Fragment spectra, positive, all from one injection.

add_spectrum(id="F1", precursor_charge="1+", prec_mz=455.2982, peaks=[(455.301, 100.0, "C23H44NaO7+ (precursor)"), (423.295, 4.7), (423.248, 10.1), (420.335, 17.4), (280.200, 10.2), (231.064, 7.7), (123.117, 5.7, "C9H15+"), (121.102, 6.8, "C9H13+"), (109.101, 11.0, "C8H13+"), (107.086, 6.8, "C8H11+"), (97.102, 6.1, "C7H13+"), (95.086, 9.9, "C7H11+"), (83.086, 7.7, "C6H11+"), (81.070, 8.8, "C6H9+")])
Ion C23H44NaO7+, likely [M+Na]+ of C23H44O7; structure open. Another ion of the same compound would help confirm this. (p = 0.92). RT 685 s.

add_spectrum(id="F2", precursor_charge="1+", prec_mz=453.2640, peaks=[(453.264, 100.0, "C28H37O5+ (precursor)"), (421.238, 59.4, "C27H33O4+ loss of CH4O"), (406.214, 2.7), (391.191, 4.6, "C25H27O4+ loss of C3H10O"), (379.228, 4.2, "C25H31O3+ loss of C3H6O2"), (365.175, 18.0, "C23H25O4+ loss of C5H12O"), (350.151, 1.3), (337.181, 1.3), (323.165, 2.2), (201.127, 1.6), (173.133, 1.2), (109.101, 2.2), (95.086, 1.5), (81.070, 1.3)])
Ion C28H37O5+, likely [M+H]+ of C28H36O5; structure open. (p = 0.70). RT 686 s.

add_spectrum(id="F3", precursor_charge="1+", prec_mz=581.3998, peaks=[(581.400, 86.0, "C40H53O3+ (precursor)"), (549.250, 100.0), (489.337, 66.9, "C33H45O3+ loss of C7H8"), (221.154, 35.3, "C14H21O2+"), (165.091, 45.2, "C10H13O2+"), (157.101, 48.3, "C12H13+"), (145.101, 39.0, "C11H13+"), (143.086, 31.3, "C11H11+"), (121.101, 50.9, "C9H13+"), (119.086, 49.0, "C9H11+"), (107.086, 32.7, "C8H11+"), (105.070, 36.0, "C8H9+"), (95.086, 31.7, "C7H11+"), (90.055, 63.5)])
Ion C40H53O3+, likely [M+H]+ of C40H52O3; structure open. (p = 0.78). RT 696 s.

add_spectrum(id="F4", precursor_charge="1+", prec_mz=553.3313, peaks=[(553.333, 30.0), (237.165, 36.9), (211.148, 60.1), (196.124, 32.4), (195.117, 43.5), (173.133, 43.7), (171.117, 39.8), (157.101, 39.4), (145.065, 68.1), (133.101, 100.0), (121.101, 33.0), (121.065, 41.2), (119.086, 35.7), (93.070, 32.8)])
Small ions: 173.133 C13H17+, 171.117 C13H15+, 157.101 C12H13+, 133.101 C10H13+, 121.101 C9H13+, 121.065 C8H9O+, 119.086 C9H11+, 93.070 C7H9+. RT 698 s.

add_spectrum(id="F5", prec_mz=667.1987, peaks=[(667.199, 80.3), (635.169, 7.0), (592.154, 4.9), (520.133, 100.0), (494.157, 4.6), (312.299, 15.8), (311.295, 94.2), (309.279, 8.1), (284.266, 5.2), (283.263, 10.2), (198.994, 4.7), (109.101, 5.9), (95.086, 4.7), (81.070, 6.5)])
Small ions: 109.101 C8H13+, 81.070 C6H9+. RT 711 s.

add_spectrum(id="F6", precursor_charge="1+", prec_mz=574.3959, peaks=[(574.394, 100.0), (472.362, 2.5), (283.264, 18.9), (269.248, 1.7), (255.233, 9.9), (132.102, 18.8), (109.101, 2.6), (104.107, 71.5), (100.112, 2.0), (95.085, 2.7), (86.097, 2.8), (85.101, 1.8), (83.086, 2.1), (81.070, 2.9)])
Ranked ion formulas (unconfirmed): C30H56NO9+ 0.79. Under C30H56NO9+: fragment formulas: 283.264 C18H35O2+, 255.233 C16H31O2+, 132.102 C6H14NO2+, 104.107 C5H14NO+, 81.070 C6H9+. RT 718 s.

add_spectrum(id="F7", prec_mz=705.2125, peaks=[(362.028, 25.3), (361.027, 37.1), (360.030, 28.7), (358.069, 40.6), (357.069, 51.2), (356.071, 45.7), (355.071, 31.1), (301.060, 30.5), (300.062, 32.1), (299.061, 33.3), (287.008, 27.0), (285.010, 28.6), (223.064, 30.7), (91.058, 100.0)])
No annotation. RT 720 s.

add_spectrum(id="F8", prec_mz=545.2552, peaks=[(545.256, 100.0, "C34H33N4O3+ (precursor)"), (530.231, 11.2, "C33H30N4O3+•"), (515.245, 3.1, "C33H31N4O2+ loss of CH2O"), (514.237, 9.0, "C33H30N4O2+•"), (502.237, 18.2), (486.243, 8.9), (485.234, 2.2, "C32H29N4O+ loss of C2H4O2"), (474.242, 3.8, "C31H30N4O+•"), (458.248, 13.1, "C33H32NO+ loss of CHN3O2"), (457.241, 2.9, "C33H31NO+•"), (133.102, 2.3, "C10H13+"), (119.086, 2.6, "C9H11+"), (95.086, 2.7, "C7H11+"), (81.070, 2.8, "C6H9+")])
Ion formula probably C34H33N4O3+. Another ion of the same compound would help confirm this. (p = 0.79). RT 722 s.

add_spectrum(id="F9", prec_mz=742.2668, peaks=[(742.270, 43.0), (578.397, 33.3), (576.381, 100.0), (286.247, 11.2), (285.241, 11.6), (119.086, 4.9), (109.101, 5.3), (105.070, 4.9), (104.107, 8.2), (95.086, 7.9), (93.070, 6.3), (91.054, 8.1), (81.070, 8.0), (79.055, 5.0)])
Small ions: 109.101 C8H13+, 104.107 C5H14NO+, 95.086 C7H11+, 93.070 C7H9+, 91.054 C7H7+, 81.070 C6H9+. RT 741 s.

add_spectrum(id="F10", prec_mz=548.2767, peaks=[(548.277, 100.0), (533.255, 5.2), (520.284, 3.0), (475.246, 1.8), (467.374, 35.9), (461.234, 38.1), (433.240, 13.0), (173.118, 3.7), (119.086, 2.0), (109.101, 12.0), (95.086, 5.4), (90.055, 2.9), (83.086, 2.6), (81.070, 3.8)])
Small ions: 173.118 C9H17O3+, 119.086 C9H11+, 109.101 C8H13+, 95.086 C7H11+, 90.055 C3H8NO2+, 83.086 C6H11+, 81.070 C6H9+. RT 743 s.

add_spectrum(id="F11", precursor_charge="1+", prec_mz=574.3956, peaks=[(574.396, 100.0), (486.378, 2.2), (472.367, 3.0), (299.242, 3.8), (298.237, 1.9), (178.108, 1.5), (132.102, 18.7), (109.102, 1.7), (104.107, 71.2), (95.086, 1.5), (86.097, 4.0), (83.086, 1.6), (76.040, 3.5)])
Small ions: 132.102 C6H14NO2+, 104.107 C5H14NO+, 86.097 C5H12N+. Ranked ion formulas (unconfirmed): C30H56NO9+ 0.75. RT 757 s.

add_spectrum(id="F12", precursor_charge="1+", prec_mz=624.4188, peaks=[(607.393, 37.0, "C38H56O4P+ loss of NH3"), (543.321, 2.2), (537.314, 100.0, "C33H46O4P+ loss of C5H13N"), (507.347, 4.3), (505.346, 3.2), (467.236, 44.3, "C28H36O4P+ loss of C10H23N"), (397.157, 33.5, "C23H26O4P+"), (327.079, 37.2, "C18H16O4P+"), (251.048, 2.9), (95.085, 2.3), (81.070, 2.0)])
Ion C38H59NO4P+, likely [M+NH4]+ of C38H55O4P; structure open. (p = 0.78). RT 769 s.
Ranked candidates for C38H55O4P [M+NH4]+: 0.12 CCC(C)(C)c1ccc(OP(=O)(Oc2ccccc2)Oc2ccc(C(C)(C)CC)cc2C(C)(C)CC)c(C(C)(C)CC)c1 (in silico) | 0.03 CCC(C)(C)c1ccc(OP(=O)(Oc2ccc(C(C)(C)CC)cc2)Oc2ccc(C(C)(C)CC)cc2C(C)(C)CC)cc1 (in silico) | 0.85 none of these

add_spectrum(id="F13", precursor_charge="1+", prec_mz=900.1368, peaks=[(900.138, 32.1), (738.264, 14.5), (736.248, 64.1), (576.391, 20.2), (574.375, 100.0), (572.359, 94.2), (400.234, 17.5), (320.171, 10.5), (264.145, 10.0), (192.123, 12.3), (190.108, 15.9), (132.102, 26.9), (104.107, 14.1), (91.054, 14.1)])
Small ions: 132.102 C6H14NO2+, 104.107 C5H14NO+, 91.054 C7H7+. RT 783 s.

add_spectrum(id="F14", precursor_charge="1+", prec_mz=641.4207, peaks=[(641.421, 100.0, "C42H57O5+ (precursor)"), (549.358, 82.5, "C35H49O5+ loss of C7H8"), (284.268, 48.3), (283.264, 55.7, "C18H35O2+"), (221.154, 75.4, "C14H21O2+"), (203.143, 64.6, "C14H19O+"), (183.118, 42.3, "C14H15+"), (165.091, 51.2, "C10H13O2+"), (157.102, 58.7, "C12H13+"), (149.097, 42.5, "C10H13O+"), (145.102, 49.1, "C11H13+"), (121.102, 57.9, "C9H13+"), (119.086, 58.5, "C9H11+"), (107.086, 47.9, "C8H11+")])
Composition C42H57O5+; not identified further. (p = 0.95). RT 783 s.
Ranked candidates for C42H58O6 [M+H-H2O]+: 0.23 Fucoxanthin, CC(=O)OC1CC(C)(C)C(=C=CC(C)=CC=CC(C)=CC=CC=C(C)C=CC=C(C)C(=O)CC23OC2(C)CC(O)CC3(C)C)C(C)(O)C1 | 0.77 none of these

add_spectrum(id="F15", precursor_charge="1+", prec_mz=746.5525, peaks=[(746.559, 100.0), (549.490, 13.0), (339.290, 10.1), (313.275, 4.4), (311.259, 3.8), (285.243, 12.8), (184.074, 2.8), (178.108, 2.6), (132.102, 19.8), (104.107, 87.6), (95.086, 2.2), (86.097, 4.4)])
Small ions: 132.102 C6H14NO2+, 104.107 C5H14NO+, 86.097 C5H12N+. Ranked ion formulas (unconfirmed): C37H77N3NaO10+ 0.24; C41H81NO6PS+ 0.10. RT 785 s.

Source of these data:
Source given for the study: environmental samples
MS platform: Q Exactive
Material: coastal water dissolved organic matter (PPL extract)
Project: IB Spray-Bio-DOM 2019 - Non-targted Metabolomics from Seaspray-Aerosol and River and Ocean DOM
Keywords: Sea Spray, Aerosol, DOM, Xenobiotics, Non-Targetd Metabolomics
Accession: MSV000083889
